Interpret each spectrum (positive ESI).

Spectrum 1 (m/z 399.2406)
main peaks, 25-100% at m/z 151.0971 [C6H15O4+], 319.2838 [C18H39O4+ (SO3 lost)], 320.2897.
other peaks, 0-25% at m/z 89.0589 [C4H9O2+], 109.1030, 133.0870 [C6H13O3+], 152.0979, 163.1103, 183.1324, 245.1399, 257.2484 [C16H33O2+], 281.1742, 321.2902.
Best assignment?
Tentatively 2-[2-(2-dodecoxyethoxy)ethoxy]ethyl hydrogen sulfate, CCCCCCCCCCCCOCCOCCOCCOS(=O)(=O)O or a related isomer (C18H38O7S, [M+H]+). Likely class: Organic sulfuric acids and derivatives. It comes off at 5.8 min.
Chance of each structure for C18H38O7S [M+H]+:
- 2-[2-(2-dodecoxyethoxy)ethoxy]ethyl hydrogen sulfate, CCCCCCCCCCCCOCCOCCOCCOS(=O)(=O)O: 54%
- something else: 46%

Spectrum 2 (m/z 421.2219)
main peaks, 25-100% at m/z 341.2680 [C18H38NaO4+ (SO3 lost)], 342.2704.
other peaks, 0-25% at m/z 97.1020 [C7H13+], 119.0895 [C6H15S+], 121.1018 [C9H13+], 132.1055, 133.0917, 139.1151, 153.0932, 189.0980, 190.0652, 191.1059 [C12H15O2+], 343.2724, 403.2787, 404.2859, 405.2932, 419.2900, 421.2246 [C18H38NaO7S+ (precursor)].
Identity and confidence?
Tentatively 2-[2-(2-dodecoxyethoxy)ethoxy]ethyl hydrogen sulfate, CCCCCCCCCCCCOCCOCCOCCOS(=O)(=O)O or a related isomer (C18H38O7S, [M+Na]+). Likely class: Organic sulfuric acids and derivatives. Another ion of the same compound would help confirm this. It comes off at 5.8 min.

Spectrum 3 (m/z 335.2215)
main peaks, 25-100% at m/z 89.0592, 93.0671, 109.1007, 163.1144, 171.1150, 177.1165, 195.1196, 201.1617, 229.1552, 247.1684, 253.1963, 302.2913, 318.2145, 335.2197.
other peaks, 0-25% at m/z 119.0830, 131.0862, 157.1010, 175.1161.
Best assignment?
Ion formula C20H31O4+; adduct and structure open. Much of the strong signal is not assigned to this ion. It comes off at 5.8 min.

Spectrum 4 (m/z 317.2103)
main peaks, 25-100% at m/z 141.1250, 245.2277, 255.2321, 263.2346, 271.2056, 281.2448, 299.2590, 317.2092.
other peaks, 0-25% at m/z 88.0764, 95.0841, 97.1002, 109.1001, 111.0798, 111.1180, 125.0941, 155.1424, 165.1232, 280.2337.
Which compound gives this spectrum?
Best ion formula, uncertain: C20H29O3+. A better scan would help confirm this. It comes off at 5.9 min.

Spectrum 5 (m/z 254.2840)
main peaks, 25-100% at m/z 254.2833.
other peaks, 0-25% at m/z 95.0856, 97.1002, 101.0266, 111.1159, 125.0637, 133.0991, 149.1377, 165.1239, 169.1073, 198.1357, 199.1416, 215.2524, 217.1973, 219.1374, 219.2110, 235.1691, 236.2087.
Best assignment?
Best ion formula, uncertain: C17H36N+. It comes off at 5.9 min.

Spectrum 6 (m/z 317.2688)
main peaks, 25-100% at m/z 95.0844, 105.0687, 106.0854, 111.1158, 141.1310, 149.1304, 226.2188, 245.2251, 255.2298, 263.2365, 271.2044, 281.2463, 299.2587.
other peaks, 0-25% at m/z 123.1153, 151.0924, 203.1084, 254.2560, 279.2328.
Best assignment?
Best ion formula, uncertain: C18H37O4+. It comes off at 5.9 min.

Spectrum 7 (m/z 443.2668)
main peaks, 25-100% at m/z 195.1221 [C8H19O5+], 363.3103 [C20H43O5+ (SO3 lost)], 364.3144.
other peaks, 0-25% at m/z 89.0599 [C4H9O2+], 107.0717, 133.0858 [C6H13O3+], 151.0988, 169.1933, 177.1129 [C8H17O4+], 201.1448, 243.2862, 249.1874 [C13H29O2S+], 325.2834, 365.3124, 381.3110, 405.3568, 424.3315, 441.3789.
What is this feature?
[M+H]+ of C20H42O8S; probably CCCCCCCCCCCCOCCOCCOCCOCCOS(=O)(=O)O or a near isomer. Likely class: Organic sulfuric acids and derivatives. It comes off at 5.9 min.
Chance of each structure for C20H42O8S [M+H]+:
- CCCCCCCCCCCCOCCOCCOCCOCCOS(=O)(=O)O: 71%
- something else: 29%

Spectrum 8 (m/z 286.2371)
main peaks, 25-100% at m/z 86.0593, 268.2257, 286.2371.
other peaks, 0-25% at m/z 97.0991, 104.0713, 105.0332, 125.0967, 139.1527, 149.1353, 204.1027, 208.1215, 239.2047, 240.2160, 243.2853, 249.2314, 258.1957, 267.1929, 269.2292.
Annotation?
Best ion formula, uncertain: C16H32NO3+. It comes off at 5.9 min.

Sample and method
Source given for the study: environmental samples
Mass spectrometer: maXis
Sample metadata: material: house surface swab; setting: houses along an urbanization gradient, Amazon
Study: Amazon urbanization - housing analysis
Tags: urbanization, housing, Amazon, environment
